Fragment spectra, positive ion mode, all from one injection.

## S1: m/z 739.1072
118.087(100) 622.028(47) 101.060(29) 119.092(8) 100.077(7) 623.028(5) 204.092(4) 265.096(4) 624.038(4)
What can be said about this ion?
By mass alone: 118.087 C5H12NO2+, 100.077 C5H10NO+. RT 0.3 min.

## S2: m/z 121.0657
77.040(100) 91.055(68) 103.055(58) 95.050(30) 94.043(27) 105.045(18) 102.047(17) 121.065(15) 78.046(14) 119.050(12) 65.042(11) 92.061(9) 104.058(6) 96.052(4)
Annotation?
Neutral losses: H2O to 103.055, CH2O to 91.055. By mass alone: 103.055 C8H7+, 95.050 C6H7O+, 91.055 C7H7+. Possible markers: 91.055 (benzyl or tropylium). RT 0.3 min.

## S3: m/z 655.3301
655.331(100) [precursor] 558.277(73) 231.133(39) 328.151(23) [C14H22N3O6+] 559.279(22) 425.209(14) [C21H31NO8+•] 445.227(10) 232.138(10) 459.214(9) [C24H31N2O7+] 215.104(8) 227.105(8) 332.186(7) 142.053(6) 211.109(6) [C10H15N2O3+] 560.293(5) [C24H42N5O10+] 114.056(4) [C5H8NO2+] 86.063(4) 381.184(4) 426.209(4) 622.025(4) 187.113(3) [C13H15O+] 329.157(3) 446.233(3) 143.055(3) 284.121(3) 407.154(3) 397.169(3)
Annotation?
C29H47N6O11+; most likely C29H46N6O11 as [M+H]+. No structure assigned. Likely class: Carboxylic acids and derivatives. RT 0.6 min.
Candidates for C29H46N6O11 [M+H]+, with the chance of each: CC(C)C(NC(=O)C1CC(O)CN1C(=O)C(NC(=O)C1CC(O)CN1C(=O)C1CC(O)CN1C(=O)C1CCCN1)C(C)O)C(=O)O (in silico) 0.16; other 0.84

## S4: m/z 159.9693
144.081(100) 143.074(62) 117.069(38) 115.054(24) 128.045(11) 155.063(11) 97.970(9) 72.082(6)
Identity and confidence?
Unknown. RT 1.3 min.

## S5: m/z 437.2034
195.076(100) [C9H11N2O3+] 223.072(89) [C10H11N2O4+] 116.071(19) [C5H10NO2+] 224.075(13) 122.063(11) 149.071(8) [C8H9N2O+] 196.077(8) 167.081(6) 197.083(6) 166.051(6) [C8H8NO3+] 276.132(5) 261.158(5) 167.057(4) [C6H7N4O2+]
Identity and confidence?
Tentative composition C20H29N4O7+. RT 2.0 min.

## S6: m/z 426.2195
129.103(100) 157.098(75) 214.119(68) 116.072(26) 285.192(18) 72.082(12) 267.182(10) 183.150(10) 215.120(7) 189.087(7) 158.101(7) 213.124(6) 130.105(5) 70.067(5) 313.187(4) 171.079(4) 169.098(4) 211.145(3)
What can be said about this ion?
By mass alone: 129.103 C6H13N2O+, 116.072 C5H10NO2+. RT 2.6 min.

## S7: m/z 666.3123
622.028(100) 233.098(38) 205.101(34) 216.098(30) 157.097(26) [C7H13N2O2+] 173.092(25) 242.149(22) [C9H18N6O2+•] 260.161(17) 303.129(16) 243.134(16) 320.128(16) 417.201(14) [C17H29N4O8+] 623.035(14) 666.312(14) [precursor] 302.116(13) 330.163(12) 147.076(10) 535.209(10) [C21H35N4O10S+] 261.163(9) 206.107(9) 434.221(9) 171.079(9) 389.158(9) [C16H25N2O9+] 101.073(8) 84.046(8) 347.192(8) 169.093(8) 371.148(8) [C16H23N2O8+]
Annotation?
C26H48N7O11S+; most likely C26H47N7O11S as [M+H]+. No structure assigned. Likely class: Carboxylic acids and derivatives. RT 2.6 min.

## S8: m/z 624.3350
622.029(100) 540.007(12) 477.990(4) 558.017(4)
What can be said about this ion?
Tentative composition C26H47N7NaO9+. Another ion of the same compound would help confirm this. Some main peaks are unassigned, so the spectrum may be mixed. RT 2.7 min.

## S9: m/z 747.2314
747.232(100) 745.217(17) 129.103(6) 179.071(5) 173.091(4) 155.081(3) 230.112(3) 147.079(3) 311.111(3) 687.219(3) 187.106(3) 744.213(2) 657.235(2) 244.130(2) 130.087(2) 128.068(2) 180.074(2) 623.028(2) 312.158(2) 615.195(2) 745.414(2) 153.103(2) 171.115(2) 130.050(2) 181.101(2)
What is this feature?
By mass alone: 153.103 C8H13N2O+, 130.087 C6H12NO2+, 130.050 C5H8NO3+, 129.103 C6H13N2O+. RT 2.8 min.

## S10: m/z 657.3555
345.177(100) [C13H29O10+] 129.103(26) [C6H13N2O+] 171.077(19) [C7H11N2O3+] 214.119(18) [C9H16N3O3+] 285.190(17) [C8H25N6O5+] 270.144(15) 346.182(14) 157.098(12) [C7H13N2O2+] 173.091(10) 242.150(9) 657.356(9) [precursor] 143.081(9) 582.324(6) 175.110(6) 313.189(5) 116.070(5) 271.146(5) 147.079(5) 232.130(4) [C9H18N3O4+] 286.196(4) 327.165(4) 211.142(4) 155.083(4) 128.070(3) 187.106(3)
Best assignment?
Tentative composition C28H49N8O10+. RT 2.9 min.

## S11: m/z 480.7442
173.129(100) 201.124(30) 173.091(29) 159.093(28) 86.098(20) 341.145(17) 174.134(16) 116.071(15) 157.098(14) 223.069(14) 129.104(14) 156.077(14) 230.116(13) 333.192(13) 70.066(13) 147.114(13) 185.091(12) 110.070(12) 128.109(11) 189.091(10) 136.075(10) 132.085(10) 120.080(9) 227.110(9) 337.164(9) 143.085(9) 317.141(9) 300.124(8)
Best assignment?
By mass alone: 159.093 C10H11N2+, 157.098 C7H13N2O2+, 156.077 C6H10N3O2+, 147.114 C6H15N2O2+, 116.071 C5H10NO2+, 86.098 C5H12N+, 70.066 C4H8N+. Possible markers: 159.093 (tryptophan immonium), 86.098 (leucine or isoleucine immonium). RT 2.9 min.

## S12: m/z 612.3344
442.230(100) [C14H32N7O9+] 171.077(76) [C7H11N2O3+] 270.145(51) 173.092(47) [C7H13N2O3+] 327.167(42) 242.151(27) [C11H20N3O3+] 443.231(27) 299.172(15) 116.071(13) [C5H10NO2+] 188.104(11) [C7H14N3O3+] 271.148(10) 440.254(10) [C20H34N5O6+] 272.159(9) [C7H22N5O6+] 328.169(9) 143.083(9) [C6H11N2O2+] 424.225(8) [C24H30N3O4+] 412.257(8) 143.117(7) 70.067(6) 228.098(6) 86.063(6) 129.103(5) [C6H13N2O+] 497.273(5) [C22H37N6O7+] 172.080(5) 341.181(5) 400.220(5) [C17H30N5O6+] 171.114(5) [C8H15N2O2+] 115.089(5)
Annotation?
Tentative composition C27H46N7O9+. RT 3.0 min.

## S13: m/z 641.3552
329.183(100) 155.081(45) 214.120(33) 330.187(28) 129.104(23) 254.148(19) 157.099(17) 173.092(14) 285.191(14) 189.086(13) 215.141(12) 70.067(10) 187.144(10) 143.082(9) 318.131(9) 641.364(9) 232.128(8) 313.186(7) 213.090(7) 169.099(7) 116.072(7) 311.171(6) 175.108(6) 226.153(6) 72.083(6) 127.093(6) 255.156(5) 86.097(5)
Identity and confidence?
By mass alone: 173.092 C7H13N2O3+, 143.082 C6H11N2O2+, 129.104 C6H13N2O+, 116.072 C5H10NO2+. RT 3.1 min.

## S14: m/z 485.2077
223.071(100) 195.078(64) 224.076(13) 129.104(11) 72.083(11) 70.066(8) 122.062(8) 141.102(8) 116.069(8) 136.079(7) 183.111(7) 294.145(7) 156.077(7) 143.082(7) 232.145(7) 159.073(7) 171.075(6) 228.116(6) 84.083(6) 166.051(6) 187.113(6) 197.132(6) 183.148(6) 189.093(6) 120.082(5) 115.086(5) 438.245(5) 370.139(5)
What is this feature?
By mass alone: 143.082 C6H11N2O2+, 120.082 C8H10N+, 70.066 C4H8N+. RT 3.1 min.

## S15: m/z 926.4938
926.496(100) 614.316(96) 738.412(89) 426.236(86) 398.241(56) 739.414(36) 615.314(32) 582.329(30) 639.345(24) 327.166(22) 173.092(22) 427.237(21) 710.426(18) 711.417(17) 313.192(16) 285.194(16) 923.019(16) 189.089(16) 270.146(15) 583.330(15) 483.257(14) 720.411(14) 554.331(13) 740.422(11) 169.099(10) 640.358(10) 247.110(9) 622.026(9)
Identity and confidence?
By mass alone: 173.092 C7H13N2O3+. RT 3.1 min.

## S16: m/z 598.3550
442.268(100) [C20H36N5O6+] 155.082(41) [C7H11N2O2+] 443.269(34) 110.073(28) 268.166(24) 189.085(24) 173.092(24) [C7H13N2O3+] 171.078(17) [C7H11N2O3+] 325.188(15) 120.079(15) 175.110(14) [C7H15N2O3+] 254.149(13) 195.092(12) [C13H11N2+] 116.071(12) [C5H10NO2+] 153.103(12) [C8H13N2O+] 129.104(11) 127.087(11) [C6H11N2O+] 136.078(10) 156.082(10) [C11H10N+] 427.228(10) 70.067(10) 424.259(10) [C20H34N5O5+] 181.053(10) 214.119(9) [C9H16N3O3+] 143.080(9) 228.139(9) [C15H18NO+] 86.100(8) 240.171(8) [C12H22N3O2+]
Identity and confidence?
Tentative composition C27H48N7O8+. A better scan would help confirm this. RT 3.3 min.

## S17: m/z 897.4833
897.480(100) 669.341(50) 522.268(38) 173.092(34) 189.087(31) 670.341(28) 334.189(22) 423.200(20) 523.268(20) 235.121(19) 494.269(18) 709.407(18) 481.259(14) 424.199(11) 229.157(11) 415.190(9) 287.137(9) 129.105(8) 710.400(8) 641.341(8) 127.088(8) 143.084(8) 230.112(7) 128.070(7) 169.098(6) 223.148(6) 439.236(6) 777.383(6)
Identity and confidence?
By mass alone: 173.092 C7H13N2O3+. RT 3.5 min.

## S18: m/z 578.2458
309.259(100) [C23H33+] 480.280(90) [C26H42NO5S+] 355.265(75) [C24H35O2+] 337.253(60) [C24H33O+] 462.267(49) 481.281(40) 126.023(33) [C2H8NO3S+] 356.269(29) 310.261(23) 147.116(23) 319.243(22) [C24H31+] 498.291(18) [C26H44NO6S+] 159.118(17) [C12H15+] 338.259(14) 213.167(14) 227.177(13) 215.182(13) 199.149(12) [C15H19+] 499.295(12) [C26H43O9+] 121.103(11) [C9H13+] 119.086(10) [C9H11+] 209.132(9) 145.102(8) [C11H13+] 575.278(8) 185.137(8) [C11H21S+] 227.145(8) [C16H19O+] 149.133(8) [C11H17+] 161.132(7)
Which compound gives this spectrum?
C26H44NO9S2+; most likely C26H43NO9S2 as [M+H]+. No structure assigned. Likely class: Steroids and steroid derivatives. RT 4.0 min.
Candidates for C26H43NO9S2 [M+H]+, with the chance of each: CC(CCC(=O)NCCS(=O)(=O)O)C1CCC2C3CCC4CC(OS(=O)(=O)O)CCC4(C)C3CC(=O)C12C (in silico) 0.15; other 0.85

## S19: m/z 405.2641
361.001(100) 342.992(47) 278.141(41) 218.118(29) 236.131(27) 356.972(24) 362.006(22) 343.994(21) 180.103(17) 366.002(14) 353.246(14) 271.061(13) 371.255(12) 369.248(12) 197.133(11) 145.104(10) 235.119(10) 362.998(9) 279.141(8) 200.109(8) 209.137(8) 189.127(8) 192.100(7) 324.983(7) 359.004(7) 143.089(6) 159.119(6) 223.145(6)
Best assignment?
The ion is C24H37O5+. A better scan would help confirm this. Some main peaks are unassigned, so the spectrum may be mixed. RT 4.3 min.

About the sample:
Organism: Acinonyx jubatus
Acquired on: maXis
Study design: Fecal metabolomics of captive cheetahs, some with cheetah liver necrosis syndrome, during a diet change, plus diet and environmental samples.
Sample: material: feces; health: healthy; treatment: Special Beef diet
Data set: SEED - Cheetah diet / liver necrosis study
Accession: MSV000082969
